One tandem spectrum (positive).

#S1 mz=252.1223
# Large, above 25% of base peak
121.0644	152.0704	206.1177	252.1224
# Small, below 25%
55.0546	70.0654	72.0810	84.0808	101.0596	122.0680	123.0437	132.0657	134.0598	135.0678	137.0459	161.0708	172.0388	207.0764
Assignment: Likely formula C13H17NO4 ([M+H]+, ion C13H18NO4+). tR 25 s.
Structure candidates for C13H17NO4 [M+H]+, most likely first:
  O=C(O)C1CC(O)CN1CCc1ccccc1O 25%
  not listed 75%
Peaks:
  252.1224 C13H18NO4+ precursor
  206.1177 C12H16NO2+ (loss of CH2O2)
  172.0388 C10H6NO2+ (loss of C3H12O2)
  152.0704 C8H10NO2+
  135.0678 C8H9NO+•
  134.0598 C8H8NO+
  132.0657 C5H10NO3+
  123.0437 C7H7O2+
  121.0644 C8H9O+
  101.0596 C5H9O2+
  84.0808 C5H10N+
  72.0810 C4H10N+
  70.0654 C4H8N+
  55.0546 C4H7+

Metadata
Species: Rattus
MS platform: Q Exactive
Preparation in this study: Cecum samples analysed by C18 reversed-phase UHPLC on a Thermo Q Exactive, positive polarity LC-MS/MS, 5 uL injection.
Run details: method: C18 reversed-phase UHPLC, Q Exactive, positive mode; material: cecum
Title: SEED - Rat Cecum
